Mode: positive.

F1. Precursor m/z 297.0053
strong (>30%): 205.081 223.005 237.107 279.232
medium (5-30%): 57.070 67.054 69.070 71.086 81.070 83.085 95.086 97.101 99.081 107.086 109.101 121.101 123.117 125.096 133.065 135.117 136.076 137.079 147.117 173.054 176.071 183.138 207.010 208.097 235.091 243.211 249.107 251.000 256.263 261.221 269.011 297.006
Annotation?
Neutral losses: CO to 269.011, CH2O2 to 251.000, C2H2O3 to 223.005. Small ions: 95.086 C7H11+, 83.085 C6H11+, 81.070 C6H9+, 71.086 C5H11+, 69.070 C5H9+, 67.054 C5H7+, 57.070 C4H9+. RT = 124 s

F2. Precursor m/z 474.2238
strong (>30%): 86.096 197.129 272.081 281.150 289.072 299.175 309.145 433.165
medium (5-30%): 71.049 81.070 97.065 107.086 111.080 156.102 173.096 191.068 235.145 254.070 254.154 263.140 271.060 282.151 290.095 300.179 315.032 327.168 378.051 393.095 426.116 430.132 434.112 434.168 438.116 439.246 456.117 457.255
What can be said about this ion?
Small ions: 156.102 C8H14NO2+, 111.080 C7H11O+, 107.086 C8H11+, 97.065 C6H9O+, 86.096 C5H12N+, 81.070 C6H9+, 71.049 C4H7O+. RT = 251 s

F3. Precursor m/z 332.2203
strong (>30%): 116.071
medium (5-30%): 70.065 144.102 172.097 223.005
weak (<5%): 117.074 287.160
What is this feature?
Small ions: 172.097 C8H14NO3+, 144.102 C7H14NO2+, 116.071 C5H10NO2+, 70.065 C4H8N+. RT = 139 s

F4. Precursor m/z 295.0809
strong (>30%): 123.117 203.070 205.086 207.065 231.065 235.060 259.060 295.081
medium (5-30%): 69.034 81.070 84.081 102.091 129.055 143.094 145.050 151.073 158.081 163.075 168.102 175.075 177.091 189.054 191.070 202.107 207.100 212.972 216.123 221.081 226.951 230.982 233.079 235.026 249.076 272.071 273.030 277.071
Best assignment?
Neutral losses: H2O to 277.071, 2 H2O to 259.060, C2H4O2 to 235.060, CH2O2 + H2O to 231.065. Small ions: 158.081 C7H12NO3+, 145.050 C6H9O4+, 129.055 C6H9O3+, 102.091 C5H12NO+, 84.081 C5H10N+, 81.070 C6H9+, 69.034 C4H5O+. RT = 197 s

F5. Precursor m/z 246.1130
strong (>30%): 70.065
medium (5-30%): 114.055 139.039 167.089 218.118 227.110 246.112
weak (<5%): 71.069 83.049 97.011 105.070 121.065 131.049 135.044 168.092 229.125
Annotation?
Best ion formula, uncertain: C14H16NO3+. This scan alone may not settle the call. Confidence 0.90. RT = 249 s.
Peaks: 246.112 precursor; 218.118 C13H16NO2+ loss of CO; 139.039 C7H7O3+; 135.044 C8H7O2+; 131.049 C9H7O+; 114.055 C5H8NO2+; 70.065 C4H8N+

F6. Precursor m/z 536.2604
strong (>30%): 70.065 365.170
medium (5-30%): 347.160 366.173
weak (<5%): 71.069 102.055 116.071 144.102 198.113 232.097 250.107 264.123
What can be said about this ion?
Best ion formula, uncertain: C26H38N3O9+. Another ion of the same compound would help confirm this. Confidence 0.61. RT = 245 s.
Peaks: 365.170 C18H25N2O6+; 347.160 C18H23N2O5+; 264.123 C14H18NO4+; 70.065 C4H8N+

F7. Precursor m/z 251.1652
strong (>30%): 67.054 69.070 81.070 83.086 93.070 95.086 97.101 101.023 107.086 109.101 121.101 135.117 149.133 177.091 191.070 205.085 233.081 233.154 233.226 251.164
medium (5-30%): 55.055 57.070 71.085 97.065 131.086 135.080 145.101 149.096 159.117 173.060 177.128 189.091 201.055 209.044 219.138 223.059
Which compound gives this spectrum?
Best ion formula, uncertain: C15H23O3+. Confidence 0.77. RT = 12 s.
Peaks: 251.164 precursor; 233.154 C15H21O2+ loss of H2O; 219.138 C14H19O2+ loss of CH4O; 189.091 C12H13O2+ loss of C3H10O; 177.128 C12H17O+ loss of C3H6O2; 177.091 C11H13O2+ loss of C4H10O; 159.117 C12H15+ loss of C3H8O3; 149.133 C11H17+; 149.096 C10H13O+; 145.101 C11H13+; 135.117 C10H15+; 135.080 C9H11O+; 131.086 C10H11+; 121.101 C9H13+; 109.101 C8H13+; 107.086 C8H11+; 101.023 C4H5O3+; 97.101 C7H13+; 97.065 C6H9O+; 95.086 C7H11+; 93.070 C7H9+; 83.086 C6H11+; 81.070 C6H9+; 71.085 C5H11+; 69.070 C5H9+; 67.054 C5H7+; 57.070 C4H9+; 55.055 C4H7+

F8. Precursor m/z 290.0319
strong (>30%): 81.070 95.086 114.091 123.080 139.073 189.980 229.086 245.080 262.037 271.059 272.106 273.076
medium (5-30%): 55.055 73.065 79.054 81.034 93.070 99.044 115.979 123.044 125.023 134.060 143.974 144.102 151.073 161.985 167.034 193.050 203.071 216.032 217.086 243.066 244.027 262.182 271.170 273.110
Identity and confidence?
Neutral losses: CO to 262.037, CH2O2 to 244.027, C2H2O3 to 216.032, C6H10O4 to 143.974. Small ions: 125.023 C6H5O3+, 123.080 C8H11O+, 123.044 C7H7O2+, 99.044 C5H7O2+, 95.086 C7H11+, 93.070 C7H9+, 81.070 C6H9+, 81.034 C5H5O+, 79.054 C6H7+, 73.065 C4H9O+, 55.055 C4H7+. RT = 50 s

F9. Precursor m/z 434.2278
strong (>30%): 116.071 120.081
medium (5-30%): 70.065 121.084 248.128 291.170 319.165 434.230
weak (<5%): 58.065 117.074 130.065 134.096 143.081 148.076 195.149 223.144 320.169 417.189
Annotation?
Best ion formula, uncertain: C22H32N3O6+. Confidence 0.51. RT = 212 s.
Peaks: 434.230 precursor; 319.165 C17H23N2O4+; 291.170 C16H23N2O3+; 248.128 C14H18NO3+; 120.081 C8H10N+; 116.071 C5H10NO2+; 70.065 C4H8N+

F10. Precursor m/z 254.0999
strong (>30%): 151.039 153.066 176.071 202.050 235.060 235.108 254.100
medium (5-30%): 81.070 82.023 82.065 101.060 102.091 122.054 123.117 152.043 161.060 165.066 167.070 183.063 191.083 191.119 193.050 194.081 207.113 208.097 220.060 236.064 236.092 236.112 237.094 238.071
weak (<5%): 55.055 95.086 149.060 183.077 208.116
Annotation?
Best ion formula, uncertain: C10H17NNaO5+. Another ion of the same compound would help confirm this. RT = 165 s

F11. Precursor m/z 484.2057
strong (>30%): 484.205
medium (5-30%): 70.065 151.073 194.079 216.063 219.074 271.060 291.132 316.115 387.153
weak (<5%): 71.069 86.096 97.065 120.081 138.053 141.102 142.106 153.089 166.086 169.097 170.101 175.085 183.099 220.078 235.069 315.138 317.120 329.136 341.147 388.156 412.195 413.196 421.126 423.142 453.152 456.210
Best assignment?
Small ions: 169.097 C8H13N2O2+, 141.102 C7H13N2O+, 120.081 C8H10N+, 70.065 C4H8N+. RT = 255 s

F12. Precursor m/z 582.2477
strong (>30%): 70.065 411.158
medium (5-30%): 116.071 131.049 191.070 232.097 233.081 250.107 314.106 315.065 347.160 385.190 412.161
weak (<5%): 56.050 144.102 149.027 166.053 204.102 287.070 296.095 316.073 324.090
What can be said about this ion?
Small ions: 116.071 C5H10NO2+, 70.065 C4H8N+. Tentative formulas, best first: C27H40N3O9S+ (score 0.27, explains 100%). RT = 241 s

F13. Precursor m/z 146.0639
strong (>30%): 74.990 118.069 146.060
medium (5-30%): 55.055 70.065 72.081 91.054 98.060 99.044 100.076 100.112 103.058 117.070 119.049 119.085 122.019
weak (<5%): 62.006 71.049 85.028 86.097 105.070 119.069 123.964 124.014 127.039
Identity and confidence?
Neutral losses: CO to 118.069, HNCO to 103.058, CH4S to 98.060. Small ions: 100.076 C5H10NO+, 98.060 C5H8NO+, 86.097 C5H12N+, 72.081 C4H10N+, 70.065 C4H8N+, 55.055 C4H7+. RT = 176 s

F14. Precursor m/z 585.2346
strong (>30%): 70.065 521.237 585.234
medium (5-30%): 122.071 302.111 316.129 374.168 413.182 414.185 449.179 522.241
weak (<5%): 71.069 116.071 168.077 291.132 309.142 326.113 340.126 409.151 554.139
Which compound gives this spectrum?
Small ions: 122.071 C6H8N3+, 70.065 C4H8N+. RT = 253 s

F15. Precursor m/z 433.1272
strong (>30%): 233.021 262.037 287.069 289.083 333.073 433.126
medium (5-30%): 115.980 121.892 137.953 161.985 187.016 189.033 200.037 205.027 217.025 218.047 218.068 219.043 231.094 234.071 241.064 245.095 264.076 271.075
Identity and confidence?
Neutral losses: C6H10O4 to 287.069, C6H10O5 to 271.075. Tentative formulas, best first: C19H22N4O6P+ (score 0.09, explains 96%). RT = 49 s

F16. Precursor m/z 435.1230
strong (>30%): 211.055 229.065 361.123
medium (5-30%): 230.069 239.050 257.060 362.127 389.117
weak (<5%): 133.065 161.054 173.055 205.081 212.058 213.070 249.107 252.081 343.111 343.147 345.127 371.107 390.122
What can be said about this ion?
Neutral losses: CH2O2 to 389.117, C2H2O3 to 361.123. RT = 128 s

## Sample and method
Sample origin: Alternaria
Mass spectrometer: Q Exactive
This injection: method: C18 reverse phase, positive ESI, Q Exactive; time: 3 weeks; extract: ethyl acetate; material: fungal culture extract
Project: Chemical and Genetic Fungal Diversity
